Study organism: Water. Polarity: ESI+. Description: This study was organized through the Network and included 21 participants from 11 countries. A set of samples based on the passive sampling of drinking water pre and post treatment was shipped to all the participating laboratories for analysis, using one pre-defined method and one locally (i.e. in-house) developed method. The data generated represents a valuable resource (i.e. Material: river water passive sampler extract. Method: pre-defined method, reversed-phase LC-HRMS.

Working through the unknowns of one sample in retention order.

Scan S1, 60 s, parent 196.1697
196.1696 100 "C12H22NO+ (precursor)"
95.0860 4 "C7H11+"
93.0704 2 "C7H9+"
84.0450 4 "C4H6NO+"
83.0862 2 "C6H11+"
81.0706 6 "C6H9+"
79.0549 2 "C6H7+"
69.0707 5 "C5H9+"
67.0550 5 "C5H7+"
55.0552 8 "C4H7+"
Interpretation: Ion C12H22NO+, likely [M+H]+ of C12H21NO; structure open.
Ranked candidates for C12H21NO [M+H]+: 5-[(E)-oct-1-enyl]pyrrolidin-2-one, CCCCCCC=CC1CCC(=O)N1 (0.17); not listed (0.83)

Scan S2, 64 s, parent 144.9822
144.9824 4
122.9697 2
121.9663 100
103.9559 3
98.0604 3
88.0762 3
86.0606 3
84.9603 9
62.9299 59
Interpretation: Reads as inorganic or metal-containing ion.

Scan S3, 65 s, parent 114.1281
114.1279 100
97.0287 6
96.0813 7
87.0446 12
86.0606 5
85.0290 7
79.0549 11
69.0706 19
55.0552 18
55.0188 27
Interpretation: Ion C7H16N+, likely [M+H]+ of C7H15N; structure open.

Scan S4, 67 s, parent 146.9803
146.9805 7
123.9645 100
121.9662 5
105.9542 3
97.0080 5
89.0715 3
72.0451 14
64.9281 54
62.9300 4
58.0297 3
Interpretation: Reads as inorganic or metal-containing ion.

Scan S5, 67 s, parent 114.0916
99.0445 19
87.0447 6
85.0484 3
84.0450 100 "C4H6NO+"
71.0499 49 "C4H7O+"
70.0659 14 "C4H8N+"
59.0499 3
58.0660 4
56.0504 80 "C3H6N+"
55.0188 13 "C3H3O+"
Interpretation: Ion C6H12NO+, likely [M+H]+ of C6H11NO; structure open.

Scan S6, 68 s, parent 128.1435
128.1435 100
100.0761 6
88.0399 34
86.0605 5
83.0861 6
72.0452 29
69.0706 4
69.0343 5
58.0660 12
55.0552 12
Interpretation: Best ion formula, uncertain: C8H18N+.

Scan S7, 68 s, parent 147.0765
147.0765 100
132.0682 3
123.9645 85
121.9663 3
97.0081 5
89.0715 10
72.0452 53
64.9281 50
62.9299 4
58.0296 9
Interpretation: The ion is C5H11N2O3+.

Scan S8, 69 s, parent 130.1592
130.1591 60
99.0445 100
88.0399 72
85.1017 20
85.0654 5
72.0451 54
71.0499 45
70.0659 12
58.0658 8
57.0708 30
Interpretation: Best ion formula, uncertain: C8H20N+. A better scan would help confirm this. Much of the strong signal is not assigned to this ion.
